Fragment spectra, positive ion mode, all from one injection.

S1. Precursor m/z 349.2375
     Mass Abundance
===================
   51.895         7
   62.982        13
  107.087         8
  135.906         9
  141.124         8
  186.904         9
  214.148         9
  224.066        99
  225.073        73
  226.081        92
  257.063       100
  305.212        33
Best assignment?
The ion is C21H33O4+. This scan alone may not settle the call. Much of the strong signal is not assigned to this ion. Elutes at 3.9 min.

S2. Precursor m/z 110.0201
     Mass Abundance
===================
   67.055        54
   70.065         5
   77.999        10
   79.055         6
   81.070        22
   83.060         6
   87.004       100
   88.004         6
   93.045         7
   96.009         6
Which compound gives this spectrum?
No formula scored well. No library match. Elutes at 3.8 min.

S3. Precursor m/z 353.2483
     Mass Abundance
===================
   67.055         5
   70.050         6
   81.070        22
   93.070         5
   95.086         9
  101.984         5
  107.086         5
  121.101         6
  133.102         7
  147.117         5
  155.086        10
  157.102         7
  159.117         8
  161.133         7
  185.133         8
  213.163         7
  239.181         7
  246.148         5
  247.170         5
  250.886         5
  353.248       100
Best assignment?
The ion is C24H33O2+. Likely class: Steroids and steroid derivatives. This scan alone may not settle the call. Elutes at 3.8 min.
Peak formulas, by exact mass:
m/z 67.055 C5H7+
m/z 81.070 C6H9+
m/z 93.070 C7H9+
m/z 95.086 C7H11+
m/z 107.086 C8H11+
m/z 121.101 C9H13+
m/z 133.102 C10H13+
m/z 147.117 C11H15+
m/z 155.086 C12H11+
m/z 157.102 C12H13+
m/z 159.117 C12H15+
m/z 161.133 C12H17+
m/z 185.133 C14H17+
m/z 213.163 C16H21+
m/z 247.170 C16H23O2+
m/z 353.248 C24H33O2+ precursor

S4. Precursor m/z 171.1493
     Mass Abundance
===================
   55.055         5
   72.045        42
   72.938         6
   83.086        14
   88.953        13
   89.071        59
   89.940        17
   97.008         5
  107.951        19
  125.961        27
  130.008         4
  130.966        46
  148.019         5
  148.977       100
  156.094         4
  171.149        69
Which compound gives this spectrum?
Best ion formula, uncertain: C9H19N2O+. Much of the strong signal is not assigned to this ion. Elutes at 3.8 min.

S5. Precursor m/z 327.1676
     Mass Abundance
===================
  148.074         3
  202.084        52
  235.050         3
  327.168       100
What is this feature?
Best ion formula, uncertain: C17H24N2NaO3+. Elutes at 3.9 min.
Peak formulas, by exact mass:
m/z 148.074 C7H11NNaO+
m/z 202.084 C10H13NNaO2+
m/z 327.168 C17H24N2NaO3+ precursor

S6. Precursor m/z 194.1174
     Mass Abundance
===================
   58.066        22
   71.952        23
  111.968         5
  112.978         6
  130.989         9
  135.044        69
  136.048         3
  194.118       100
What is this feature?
Likely formula C11H16NO2 ([M]+, ion C11H16NO2+). Elutes at 3.9 min.
Peak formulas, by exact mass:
m/z 58.066 C3H8N+
m/z 135.044 C8H7O2+ loss of C3H9N
m/z 194.118 C11H16NO2+ precursor
Possible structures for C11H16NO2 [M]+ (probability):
48% (4-carboxyphenyl)methyl-trimethylazanium, C[N+](C)(C)Cc1ccc(C(=O)O)cc1
3% (3-carboxyphenyl)methyl-trimethylazanium, C[N+](C)(C)Cc1cccc(C(=O)O)c1
49% not listed

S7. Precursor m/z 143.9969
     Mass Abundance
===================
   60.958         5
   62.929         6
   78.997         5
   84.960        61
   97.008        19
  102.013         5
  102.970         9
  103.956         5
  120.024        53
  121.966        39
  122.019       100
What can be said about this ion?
Likely inorganic or metal-containing ion. This scan alone may not settle the call. Elutes at 3.8 min.

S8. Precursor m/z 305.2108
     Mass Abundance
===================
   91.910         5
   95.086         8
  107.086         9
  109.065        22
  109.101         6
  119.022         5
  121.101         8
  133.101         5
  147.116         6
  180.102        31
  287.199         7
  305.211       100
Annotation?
Likely formula C19H28O3 ([M+H]+, ion C19H29O3+). This scan alone may not settle the call. Elutes at 3.9 min.
Peak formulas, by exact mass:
m/z 95.086 C7H11+
m/z 107.086 C8H11+
m/z 109.065 C7H9O+
m/z 109.101 C8H13+
m/z 121.101 C9H13+
m/z 133.101 C10H13+
m/z 147.116 C11H15+
m/z 287.199 C19H27O2+ loss of H2O
m/z 305.211 C19H29O3+ precursor
Possible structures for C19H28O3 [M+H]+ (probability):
5% CC12CCC(=O)C=C1CCC1C2CCC2(C)C1CCC2(O)O
4% CC1=CC(=O)CC2C1(C)CCC1CC(CC(=O)O)CCC12C
3% CC12CCC3C(CCC4=CC(=O)CCC43C)C1C(O)(O)CC2
88% not listed

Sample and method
Organism or sample type: Rattus norvegicus
Acquired on: Q Exactive
Extract: 50% MeOH
Material: cecum
Method: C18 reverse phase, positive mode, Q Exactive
Setting: site NY
Dataset: CMI - SEED - Cecum Metabolomics
Accession: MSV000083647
